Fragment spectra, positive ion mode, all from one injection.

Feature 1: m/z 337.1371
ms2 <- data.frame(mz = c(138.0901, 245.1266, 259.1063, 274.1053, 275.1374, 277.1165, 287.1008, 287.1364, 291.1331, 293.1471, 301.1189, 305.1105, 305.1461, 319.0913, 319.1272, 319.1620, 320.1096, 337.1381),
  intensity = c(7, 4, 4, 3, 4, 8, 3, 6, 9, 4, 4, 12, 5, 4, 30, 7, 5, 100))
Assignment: Best ion formula, uncertain: C16H21N2O6+. Observed at 2.5 min.

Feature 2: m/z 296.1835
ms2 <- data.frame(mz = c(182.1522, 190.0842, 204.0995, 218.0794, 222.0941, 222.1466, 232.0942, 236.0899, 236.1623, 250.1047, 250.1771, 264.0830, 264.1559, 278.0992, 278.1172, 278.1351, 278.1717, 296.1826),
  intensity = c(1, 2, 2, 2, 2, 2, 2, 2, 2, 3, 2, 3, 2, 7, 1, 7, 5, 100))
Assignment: Precursor loses H2O to 278.1717, CH4O to 264.1559, CH2O2 to 250.1771, C2H4O2 to 236.1623. Formula: undetermined. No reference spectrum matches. Observed at 2.5 min.

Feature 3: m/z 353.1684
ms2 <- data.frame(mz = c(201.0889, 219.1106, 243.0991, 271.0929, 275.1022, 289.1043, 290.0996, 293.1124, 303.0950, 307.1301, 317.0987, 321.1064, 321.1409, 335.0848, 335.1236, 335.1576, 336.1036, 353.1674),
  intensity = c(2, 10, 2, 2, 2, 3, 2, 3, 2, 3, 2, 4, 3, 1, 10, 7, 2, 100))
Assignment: Precursor loses H2O to 335.1576, CH4O to 321.1409. Formula: undetermined. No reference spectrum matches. Observed at 2.5 min.

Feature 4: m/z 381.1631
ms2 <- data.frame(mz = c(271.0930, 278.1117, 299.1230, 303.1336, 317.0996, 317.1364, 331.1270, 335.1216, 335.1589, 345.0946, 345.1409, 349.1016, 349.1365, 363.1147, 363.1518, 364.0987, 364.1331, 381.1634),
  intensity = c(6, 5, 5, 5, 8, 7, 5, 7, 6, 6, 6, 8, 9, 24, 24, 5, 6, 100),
  annotation = c(NA, "C15H18O5+•", NA, NA, "C17H17O6+ loss of CH8N2O", NA, NA, "C16H19N2O6+ loss of C2H6O", NA, NA, "C18H21N2O5+ loss of 2 H2O", NA, "C17H21N2O6+ loss of CH4O", NA, "C18H23N2O6+ loss of H2O", NA, NA, "C18H25N2O7+ (precursor)"))
Assignment: C18H25N2O7+; most likely C18H24N2O7 as [M+H]+. No structure assigned. (p = 0.85). Observed at 2.5 min.

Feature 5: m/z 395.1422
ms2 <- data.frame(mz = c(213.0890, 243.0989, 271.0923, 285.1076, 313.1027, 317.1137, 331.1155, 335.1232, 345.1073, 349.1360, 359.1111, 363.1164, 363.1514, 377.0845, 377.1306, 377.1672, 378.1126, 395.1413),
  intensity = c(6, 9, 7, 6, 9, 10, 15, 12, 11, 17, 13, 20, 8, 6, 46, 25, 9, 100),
  annotation = c("C14H13O2+ loss of C4H10N2O6", "C15H15O3+ loss of C3H8N2O5", NA, NA, NA, NA, NA, NA, NA, "C17H21N2O6+ loss of CH2O2", NA, "C17H19N2O7+ loss of CH4O", NA, NA, "C18H21N2O7+ loss of H2O", NA, NA, "C18H23N2O8+ (precursor)"))
Assignment: C18H23N2O8+; most likely C18H22N2O8 as [M+H]+. No structure assigned. (p = 0.84). Observed at 2.5 min.

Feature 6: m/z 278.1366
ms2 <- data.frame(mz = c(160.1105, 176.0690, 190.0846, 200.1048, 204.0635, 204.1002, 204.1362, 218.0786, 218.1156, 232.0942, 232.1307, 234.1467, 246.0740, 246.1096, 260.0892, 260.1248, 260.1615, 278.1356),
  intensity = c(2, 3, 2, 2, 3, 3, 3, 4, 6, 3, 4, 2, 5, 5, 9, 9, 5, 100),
  annotation = c("C11H14N+ loss of C4H6O4", "C10H10NO2+ loss of C5H10O2", "C11H12NO2+ loss of C4H8O2", "C13H14NO+ loss of C2H6O3", "C11H10NO3+ loss of C4H10O", "C12H14NO2+ loss of C3H6O2", "C13H18NO+ loss of C2H2O3", "C12H12NO3+ loss of C3H8O", "C13H16NO2+ loss of C2H4O2", "C13H14NO3+ loss of C2H6O", "C14H18NO2+ loss of CH2O2", "C14H20NO2+ loss of CO2", NA, "C14H16NO3+ loss of CH4O", NA, NA, NA, "C15H20NO4+ (precursor)"))
Assignment: The ion is C15H20NO4+. (p = 1.00). Observed at 2.5 min.

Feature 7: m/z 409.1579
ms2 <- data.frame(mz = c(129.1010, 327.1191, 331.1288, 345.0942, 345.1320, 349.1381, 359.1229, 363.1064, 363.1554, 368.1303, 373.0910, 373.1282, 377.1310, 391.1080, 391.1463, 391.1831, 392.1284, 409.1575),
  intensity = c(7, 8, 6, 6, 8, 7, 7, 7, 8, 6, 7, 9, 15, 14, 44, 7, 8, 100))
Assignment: Precursor loses H2O to 391.1463, CH4O to 377.1310. By mass alone: 129.1010 C6H13N2O+. Formula: undetermined. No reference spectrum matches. Observed at 2.5 min.

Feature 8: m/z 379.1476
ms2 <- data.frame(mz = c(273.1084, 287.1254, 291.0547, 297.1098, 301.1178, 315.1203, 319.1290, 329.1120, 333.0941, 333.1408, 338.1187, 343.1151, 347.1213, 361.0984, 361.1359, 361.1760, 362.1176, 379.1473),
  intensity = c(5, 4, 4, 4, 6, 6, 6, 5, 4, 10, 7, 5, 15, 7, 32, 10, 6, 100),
  annotation = c(NA, "C17H19O4+ loss of CH4N2O3", NA, NA, NA, NA, NA, NA, "C17H17O7+ loss of CH6N2", "C17H21N2O5+ loss of CH2O2", NA, NA, "C17H19N2O6+ loss of CH4O", NA, "C18H21N2O6+ loss of H2O", NA, NA, "C18H23N2O7+ (precursor)"))
Assignment: Best ion formula, uncertain: C18H23N2O7+. (p = 0.88). Observed at 2.5 min.

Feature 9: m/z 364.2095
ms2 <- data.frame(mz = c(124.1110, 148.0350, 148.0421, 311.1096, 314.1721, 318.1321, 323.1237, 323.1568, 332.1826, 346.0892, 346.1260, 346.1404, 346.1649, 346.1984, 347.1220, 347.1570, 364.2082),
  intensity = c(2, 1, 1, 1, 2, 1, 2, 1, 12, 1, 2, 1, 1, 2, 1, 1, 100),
  annotation = c("C8H14N+", NA, NA, NA, "C19H24NO3+ loss of CH6O2", NA, NA, NA, "C19H26NO4+ loss of CH4O", NA, NA, NA, NA, "C20H28NO4+ loss of H2O", NA, NA, "C20H30NO5+ (precursor)"))
Assignment: C20H30NO5+; most likely C20H29NO5 as [M+H]+. No structure assigned. (p = 0.82). Observed at 2.5 min.

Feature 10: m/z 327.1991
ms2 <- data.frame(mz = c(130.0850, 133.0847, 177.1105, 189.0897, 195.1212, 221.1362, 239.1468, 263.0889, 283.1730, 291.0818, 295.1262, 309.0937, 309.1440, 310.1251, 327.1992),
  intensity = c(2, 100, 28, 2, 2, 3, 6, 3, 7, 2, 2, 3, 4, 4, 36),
  annotation = c(NA, "C6H13O3+ (*CCOCCOCCO)", "C8H17O4+ (*CCOCCOCCOCCO)", NA, NA, NA, "C10H23O6+ (*OCCOCCOCCOCCOCCO)", NA, "C12H27O7+ loss of C2H4O", NA, NA, NA, NA, NA, "C14H31O8+ (precursor)"))
Assignment: [M+H]+ of C14H30O8, probably heptaethylene glycol, OCCOCCOCCOCCOCCOCCOCCO. (p = 0.88). Observed at 2.5 min.
Candidates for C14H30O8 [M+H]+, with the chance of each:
heptaethylene glycol, OCCOCCOCCOCCOCCOCCOCCO: 88%
not listed: 12%

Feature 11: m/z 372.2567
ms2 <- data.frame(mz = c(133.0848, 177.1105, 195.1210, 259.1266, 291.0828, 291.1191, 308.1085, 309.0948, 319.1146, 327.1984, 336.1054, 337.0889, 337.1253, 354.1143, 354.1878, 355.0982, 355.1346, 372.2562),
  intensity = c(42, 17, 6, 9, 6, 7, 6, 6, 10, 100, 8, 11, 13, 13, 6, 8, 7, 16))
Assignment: Precursor loses C2H7N to 327.1984. By mass alone: 133.0848 C6H13O3+. Formula: undetermined. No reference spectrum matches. Observed at 2.6 min.

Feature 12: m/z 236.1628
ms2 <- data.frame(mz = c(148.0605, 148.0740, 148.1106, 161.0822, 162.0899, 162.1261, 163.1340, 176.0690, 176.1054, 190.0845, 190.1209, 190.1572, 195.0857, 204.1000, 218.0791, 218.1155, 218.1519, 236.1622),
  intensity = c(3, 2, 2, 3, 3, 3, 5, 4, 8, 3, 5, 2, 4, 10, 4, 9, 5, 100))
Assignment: C14H22NO2+; most likely C14H21NO2 as [M+H]+. No structure assigned. Observed at 2.6 min.

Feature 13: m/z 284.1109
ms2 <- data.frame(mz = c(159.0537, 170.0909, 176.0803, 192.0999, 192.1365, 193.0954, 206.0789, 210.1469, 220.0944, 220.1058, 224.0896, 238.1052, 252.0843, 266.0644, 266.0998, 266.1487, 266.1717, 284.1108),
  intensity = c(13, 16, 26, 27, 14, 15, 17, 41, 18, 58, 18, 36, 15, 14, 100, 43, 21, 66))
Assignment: C13H18NO6+; most likely C13H17NO6 as [M+H]+. No structure assigned. Observed at 2.6 min.

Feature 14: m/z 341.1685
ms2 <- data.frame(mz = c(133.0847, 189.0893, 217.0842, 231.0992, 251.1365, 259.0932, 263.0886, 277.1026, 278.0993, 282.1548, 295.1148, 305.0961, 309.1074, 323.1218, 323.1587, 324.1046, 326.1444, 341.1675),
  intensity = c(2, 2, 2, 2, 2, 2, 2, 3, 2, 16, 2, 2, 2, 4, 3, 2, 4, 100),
  annotation = c("C6H13O3+", "C12H13O2+ loss of C4H12N2O4", "C13H13O3+ loss of C3H12N2O3", "C14H15O3+ loss of C2H10N2O3", "C13H19N2O3+ loss of C3H6O3", NA, "C14H15O5+ loss of C2H10N2O", NA, "C14H16NO5+ loss of C2H9NO", "C14H22N2O4+•", "C15H19O6+ loss of CH6N2", NA, NA, NA, NA, NA, "C15H22N2O6+•", "C16H25N2O6+ (precursor)"))
Assignment: Best ion formula, uncertain: C16H25N2O6+. (p = 0.52). Observed at 2.7 min.

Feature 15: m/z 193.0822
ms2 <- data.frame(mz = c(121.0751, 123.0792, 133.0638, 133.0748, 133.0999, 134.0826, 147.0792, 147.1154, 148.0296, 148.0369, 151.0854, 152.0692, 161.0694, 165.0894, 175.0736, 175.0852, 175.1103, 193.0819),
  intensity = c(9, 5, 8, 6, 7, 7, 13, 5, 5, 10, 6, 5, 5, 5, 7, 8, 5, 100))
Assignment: Best ion formula, uncertain: C9H14NaO3+. The call may need more than this one scan. Observed at 2.7 min.

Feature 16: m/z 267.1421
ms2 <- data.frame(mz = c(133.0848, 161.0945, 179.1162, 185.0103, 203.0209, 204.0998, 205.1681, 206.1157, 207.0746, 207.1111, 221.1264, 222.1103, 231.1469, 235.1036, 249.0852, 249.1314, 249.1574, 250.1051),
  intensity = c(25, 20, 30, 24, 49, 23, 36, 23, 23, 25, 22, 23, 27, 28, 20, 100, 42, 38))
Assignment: Best ion formula, uncertain: C11H23O7+. Observed at 2.7 min.

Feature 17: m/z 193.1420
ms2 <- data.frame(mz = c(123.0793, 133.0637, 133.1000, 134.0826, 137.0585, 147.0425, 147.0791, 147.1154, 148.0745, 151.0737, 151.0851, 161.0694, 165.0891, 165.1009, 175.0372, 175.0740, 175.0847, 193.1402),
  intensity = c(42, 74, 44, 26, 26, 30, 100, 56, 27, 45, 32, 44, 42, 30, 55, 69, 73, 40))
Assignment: Formula: undetermined. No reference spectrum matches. Observed at 2.7 min.

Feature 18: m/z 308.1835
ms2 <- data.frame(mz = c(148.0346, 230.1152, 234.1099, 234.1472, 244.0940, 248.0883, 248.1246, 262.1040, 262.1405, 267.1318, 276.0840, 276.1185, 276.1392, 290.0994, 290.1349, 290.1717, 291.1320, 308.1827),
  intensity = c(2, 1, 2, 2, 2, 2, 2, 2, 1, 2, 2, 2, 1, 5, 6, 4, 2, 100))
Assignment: Best ion formula, uncertain: C17H26NO4+. The call may need more than this one scan. Observed at 2.8 min.

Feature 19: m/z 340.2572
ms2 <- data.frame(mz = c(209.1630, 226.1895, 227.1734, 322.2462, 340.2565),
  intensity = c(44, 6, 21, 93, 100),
  annotation = c("C12H21N2O+ loss of C6H13NO2", "C12H24N3O+ loss of C6H10O2", "C12H23N2O2+ loss of C6H11NO", "C18H32N3O2+ loss of H2O", "C18H34N3O3+ (precursor)"))
Assignment: [M+H]+ of C18H33N3O3, probably O=C1CCCCCNC(=O)CCCCCNC(=O)CCCCCN1. Class: Lactams. (p = 0.74). Observed at 2.8 min.
Candidates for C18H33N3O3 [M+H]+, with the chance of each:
O=C1CCCCCNC(=O)CCCCCNC(=O)CCCCCN1: 74%
not listed: 26%

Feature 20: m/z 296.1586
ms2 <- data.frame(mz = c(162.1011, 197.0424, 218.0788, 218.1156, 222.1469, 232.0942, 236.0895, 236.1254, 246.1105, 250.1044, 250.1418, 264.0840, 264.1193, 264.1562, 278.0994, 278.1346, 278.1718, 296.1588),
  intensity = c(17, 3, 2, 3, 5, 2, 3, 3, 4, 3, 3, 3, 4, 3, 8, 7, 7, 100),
  annotation = c("C9H12N3+ loss of C5H10O4", "C7H7N3O4+•", "C12H12NO3+ loss of C2H10N2O", "C13H16NO2+ loss of CH6N2O2", "C13H20NO2+ loss of CH2N2O2", "C13H14NO3+ loss of CH8N2O", "C12H14NO4+ loss of C2H8N2", "C13H18NO3+ loss of CH4N2O", NA, "C13H16NO4+ loss of CH6N2", NA, NA, NA, NA, NA, NA, NA, "C14H22N3O4+ (precursor)"))
Assignment: Best ion formula, uncertain: C14H22N3O4+. This ion alone may not settle the call. (p = 0.81). Observed at 2.8 min.

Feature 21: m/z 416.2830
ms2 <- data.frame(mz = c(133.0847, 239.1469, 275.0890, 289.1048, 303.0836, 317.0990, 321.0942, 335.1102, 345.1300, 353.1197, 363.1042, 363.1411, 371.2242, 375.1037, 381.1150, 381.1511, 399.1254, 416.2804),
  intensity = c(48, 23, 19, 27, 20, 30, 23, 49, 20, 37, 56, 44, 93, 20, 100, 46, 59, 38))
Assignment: Precursor loses C2H7N to 371.2242. By mass alone: 133.0847 C6H13O3+. Formula: undetermined. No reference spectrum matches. Observed at 2.8 min.

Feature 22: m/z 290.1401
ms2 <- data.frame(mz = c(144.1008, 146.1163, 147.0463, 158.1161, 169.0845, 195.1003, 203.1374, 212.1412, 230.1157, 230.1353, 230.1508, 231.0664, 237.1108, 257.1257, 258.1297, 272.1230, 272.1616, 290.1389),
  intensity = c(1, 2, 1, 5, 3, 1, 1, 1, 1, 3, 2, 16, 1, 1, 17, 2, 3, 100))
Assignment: Precursor loses C3H9N to 231.0664. By mass alone: 169.0845 C9H13O3+, 158.1161 C8H16NO2+, 146.1163 C7H16NO2+, 144.1008 C7H14NO2+. Formula: undetermined. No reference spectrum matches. Observed at 2.9 min.

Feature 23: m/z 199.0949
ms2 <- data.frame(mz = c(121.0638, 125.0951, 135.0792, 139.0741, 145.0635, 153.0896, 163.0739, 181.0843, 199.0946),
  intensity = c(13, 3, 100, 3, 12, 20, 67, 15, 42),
  annotation = c("C8H9O+ loss of C2H6O3", NA, "C9H11O+ loss of CH2O2 + H2O", NA, "C10H9O+ loss of 3 H2O", "C9H13O2+ loss of CH2O2", "C10H11O2+ loss of 2 H2O", "C10H13O3+ loss of H2O", "C10H15O4+ (precursor)"))
Assignment: The ion is C10H15O4+. This scan alone may not settle the call. (p = 0.98). Observed at 2.9 min.

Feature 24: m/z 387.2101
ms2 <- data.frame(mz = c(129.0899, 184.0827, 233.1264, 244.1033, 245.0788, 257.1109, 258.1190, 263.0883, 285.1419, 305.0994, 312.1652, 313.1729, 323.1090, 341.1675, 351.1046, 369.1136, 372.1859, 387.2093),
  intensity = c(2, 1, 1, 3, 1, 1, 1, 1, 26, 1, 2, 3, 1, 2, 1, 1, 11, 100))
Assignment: By mass alone: 129.0899 C7H13O2+. Formula candidates: C18H31N2O7+ (76% of fragment height). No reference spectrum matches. Observed at 2.9 min.

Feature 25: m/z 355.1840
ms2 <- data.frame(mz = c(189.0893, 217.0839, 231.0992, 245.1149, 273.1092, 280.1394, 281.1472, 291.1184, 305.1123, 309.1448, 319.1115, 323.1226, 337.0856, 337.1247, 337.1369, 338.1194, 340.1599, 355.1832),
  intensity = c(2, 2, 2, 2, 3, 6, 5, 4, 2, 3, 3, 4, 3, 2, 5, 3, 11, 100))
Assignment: Formula candidates: C17H27N2O6+ (44% of fragment height). The first would be C17H26N2O6 as [M+H]+. Assuming C17H27N2O6+: fragment formulas: 281.1472 C14H21N2O4+, 273.1092 C16H17O4+, 245.1149 C15H17O3+, 231.0992 C14H15O3+, 189.0893 C12H13O2+. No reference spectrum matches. Observed at 2.9 min.

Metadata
Acquired on: Orbitrap Fusion
Preparation in this study: Positive mode LC-MS/MS on an Orbitrap Fusion; MS2 acquisition.
Study design: Interlaboratory comparison of LC-MS profiling of marine dissolved organic matter and algal extracts. Samples include algal extract alone, a marine DOM matrix, and mixtures of algal extract with the matrix at different proportions.
Method: positive mode, MS2, Orbitrap Fusion
Title: DOM Interlab-LCMS 2021 - lab20
